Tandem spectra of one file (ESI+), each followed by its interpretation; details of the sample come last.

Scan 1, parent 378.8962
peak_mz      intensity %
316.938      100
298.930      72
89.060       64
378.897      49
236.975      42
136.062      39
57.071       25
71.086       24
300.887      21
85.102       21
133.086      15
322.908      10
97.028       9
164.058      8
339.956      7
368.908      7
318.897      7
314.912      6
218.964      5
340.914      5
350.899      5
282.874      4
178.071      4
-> Low-mass fragments fit 164.058 C6H6N5O+, 136.062 C5H6N5+, 133.086 C6H13O3+, 89.060 C4H9O2+, 85.102 C6H13+, 71.086 C5H11+, 57.071 C4H9+. Commonly read as 136.062 (protonated adenine), 133.086 (polyethylene glycol unit), 89.060 (polyethylene glycol unit), though other structures fit. Formula: undetermined. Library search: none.

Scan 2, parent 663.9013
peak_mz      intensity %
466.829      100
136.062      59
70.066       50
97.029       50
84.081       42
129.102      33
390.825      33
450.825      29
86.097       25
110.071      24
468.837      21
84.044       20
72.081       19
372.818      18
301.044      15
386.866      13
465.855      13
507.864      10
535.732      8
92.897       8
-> Low-mass fragments fit 136.062 C5H6N5+, 97.029 C5H5O2+, 86.097 C5H12N+, 84.081 C5H10N+, 84.044 C4H6NO+, 72.081 C4H10N+, 70.066 C4H8N+. Commonly read as 136.062 (protonated adenine), 86.097 (leucine or isoleucine immonium), 84.081 (lysine or pipecolate immonium), though other structures fit. Formula: undetermined. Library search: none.

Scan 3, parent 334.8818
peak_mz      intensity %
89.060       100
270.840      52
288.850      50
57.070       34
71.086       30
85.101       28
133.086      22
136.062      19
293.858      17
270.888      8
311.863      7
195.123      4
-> Low-mass fragments fit 89.060 C4H9O2+, 85.101 C6H13+, 71.086 C5H11+, 57.070 C4H9+. Commonly read as 89.060 (polyethylene glycol unit), though other structures fit. Formula: undetermined. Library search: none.

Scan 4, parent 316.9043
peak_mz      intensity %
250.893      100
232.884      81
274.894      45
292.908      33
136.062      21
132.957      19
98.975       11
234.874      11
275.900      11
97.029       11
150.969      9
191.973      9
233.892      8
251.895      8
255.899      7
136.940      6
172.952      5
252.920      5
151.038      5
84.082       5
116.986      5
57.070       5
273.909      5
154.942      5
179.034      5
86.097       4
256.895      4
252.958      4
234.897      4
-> Likely inorganic or metal-containing ion. (p = 0.80).

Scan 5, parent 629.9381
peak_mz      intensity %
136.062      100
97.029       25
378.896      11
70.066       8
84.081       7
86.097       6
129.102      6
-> Low-mass fragments fit 136.062 C5H6N5+, 97.029 C5H5O2+, 86.097 C5H12N+, 84.081 C5H10N+, 70.066 C4H8N+. Commonly read as 136.062 (protonated adenine), though other structures fit. Formula: undetermined. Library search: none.

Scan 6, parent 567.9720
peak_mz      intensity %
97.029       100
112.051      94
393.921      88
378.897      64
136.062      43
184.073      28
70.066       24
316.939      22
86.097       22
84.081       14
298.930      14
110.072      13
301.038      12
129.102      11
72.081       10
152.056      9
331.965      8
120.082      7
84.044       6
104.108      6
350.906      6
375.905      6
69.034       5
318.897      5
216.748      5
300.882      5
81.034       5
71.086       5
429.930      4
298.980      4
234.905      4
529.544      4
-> Low-mass fragments fit 136.062 C5H6N5+, 120.082 C8H10N+, 112.051 C4H6N3O+, 110.072 C5H8N3+, 104.108 C5H14NO+, 97.029 C5H5O2+, 86.097 C5H12N+, 84.081 C5H10N+, 84.044 C4H6NO+, 72.081 C4H10N+, 70.066 C4H8N+, 69.034 C4H5O+. Commonly read as 136.062 (protonated adenine), 70.066 (proline immonium), though other structures fit. Formula: undetermined. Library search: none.

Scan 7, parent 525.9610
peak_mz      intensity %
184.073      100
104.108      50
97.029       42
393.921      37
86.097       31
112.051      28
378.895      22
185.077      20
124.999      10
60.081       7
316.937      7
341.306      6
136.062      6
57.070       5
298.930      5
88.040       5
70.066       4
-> Losses from the precursor: C5H8O4 to 393.921. Low-mass fragments fit 136.062 C5H6N5+, 112.051 C4H6N3O+, 104.108 C5H14NO+, 97.029 C5H5O2+, 86.097 C5H12N+, 60.081 C3H10N+, 57.070 C4H9+. Commonly read as 104.108 (choline), though other structures fit. Formula: undetermined. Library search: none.

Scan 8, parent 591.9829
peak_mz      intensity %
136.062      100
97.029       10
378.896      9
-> Low-mass fragments fit 136.062 C5H6N5+, 97.029 C5H5O2+. Commonly read as 136.062 (protonated adenine), though other structures fit. Formula: undetermined. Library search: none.

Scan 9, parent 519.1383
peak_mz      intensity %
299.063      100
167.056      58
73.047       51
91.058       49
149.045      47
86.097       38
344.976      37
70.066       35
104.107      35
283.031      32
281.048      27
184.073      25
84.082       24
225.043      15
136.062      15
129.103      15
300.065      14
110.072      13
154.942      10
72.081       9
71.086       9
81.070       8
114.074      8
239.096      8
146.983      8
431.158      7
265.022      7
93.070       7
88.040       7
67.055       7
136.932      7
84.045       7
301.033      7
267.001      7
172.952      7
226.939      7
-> Low-mass fragments fit 149.045 C5H9O5+, 136.062 C5H6N5+, 110.072 C5H8N3+, 104.107 C5H14NO+, 93.070 C7H9+, 88.040 C3H6NO2+, 86.097 C5H12N+, 84.082 C5H10N+, 84.045 C4H6NO+, 81.070 C6H9+, 72.081 C4H10N+, 71.086 C5H11+, 70.066 C4H8N+, 67.055 C5H7+. Commonly read as 136.062 (protonated adenine), 104.107 (choline), 84.082 (lysine or pipecolate immonium), though other structures fit. Formula: undetermined. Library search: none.

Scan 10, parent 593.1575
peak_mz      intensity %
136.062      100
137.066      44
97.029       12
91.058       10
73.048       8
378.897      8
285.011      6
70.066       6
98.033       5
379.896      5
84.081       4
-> Low-mass fragments fit 136.062 C5H6N5+, 97.029 C5H5O2+, 70.066 C4H8N+. Commonly read as 136.062 (protonated adenine), though other structures fit. Formula: undetermined. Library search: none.

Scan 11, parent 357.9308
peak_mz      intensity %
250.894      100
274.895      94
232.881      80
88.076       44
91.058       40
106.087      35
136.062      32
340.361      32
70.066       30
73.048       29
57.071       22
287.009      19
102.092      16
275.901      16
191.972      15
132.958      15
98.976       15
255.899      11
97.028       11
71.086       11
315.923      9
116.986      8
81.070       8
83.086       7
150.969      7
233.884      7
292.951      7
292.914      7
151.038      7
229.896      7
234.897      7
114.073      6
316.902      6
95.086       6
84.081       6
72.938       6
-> Likely iron adduct ion: FeC10H8NO8S+. (p = 0.51).

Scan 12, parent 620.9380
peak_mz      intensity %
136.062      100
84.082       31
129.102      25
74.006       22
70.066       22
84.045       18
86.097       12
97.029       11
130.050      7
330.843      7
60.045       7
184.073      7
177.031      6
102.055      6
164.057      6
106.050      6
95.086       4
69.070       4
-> Low-mass fragments fit 136.062 C5H6N5+, 130.050 C5H8NO3+, 106.050 C3H8NO3+, 102.055 C4H8NO2+, 97.029 C5H5O2+, 86.097 C5H12N+, 84.082 C5H10N+, 84.045 C4H6NO+, 70.066 C4H8N+, 60.045 C2H6NO+. Commonly read as 136.062 (protonated adenine), 84.082 (lysine or pipecolate immonium), 84.045 (glutamate or glutamine fragment), though other structures fit. Formula: undetermined. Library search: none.

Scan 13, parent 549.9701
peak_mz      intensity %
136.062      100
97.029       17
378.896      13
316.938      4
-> Low-mass fragments fit 136.062 C5H6N5+, 97.029 C5H5O2+. Commonly read as 136.062 (protonated adenine), though other structures fit. Formula: undetermined. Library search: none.

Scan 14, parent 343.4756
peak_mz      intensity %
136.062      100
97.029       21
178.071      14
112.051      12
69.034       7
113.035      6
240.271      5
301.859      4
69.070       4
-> Low-mass fragments fit 136.062 C5H6N5+, 113.035 C4H5N2O2+, 112.051 C4H6N3O+, 97.029 C5H5O2+, 69.034 C4H5O+. Commonly read as 136.062 (protonated adenine), though other structures fit. Formula: undetermined. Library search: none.

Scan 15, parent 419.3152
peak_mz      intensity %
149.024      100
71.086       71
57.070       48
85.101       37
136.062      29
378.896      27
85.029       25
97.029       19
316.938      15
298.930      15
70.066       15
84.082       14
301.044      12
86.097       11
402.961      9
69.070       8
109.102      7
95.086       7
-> Low-mass fragments fit 136.062 C5H6N5+, 109.102 C8H13+, 97.029 C5H5O2+, 95.086 C7H11+, 86.097 C5H12N+, 85.101 C6H13+, 85.029 C4H5O2+, 84.082 C5H10N+, 71.086 C5H11+, 70.066 C4H8N+, 69.070 C5H9+, 57.070 C4H9+. Commonly read as 136.062 (protonated adenine), though other structures fit. Formula: undetermined. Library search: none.

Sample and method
Organism listed for the study: Rattus norvegicus
Mass spectrometer: Thermo Q Exactive HF-X Orbitrap
Method: positive ion mode, reversed phase HSS T3
Run details: chromatography: Reversed phase; ACQUITY UPLC HSS T3 (100 x 2.1mm,1.8um); material: Rat H9C2 cell line
Project: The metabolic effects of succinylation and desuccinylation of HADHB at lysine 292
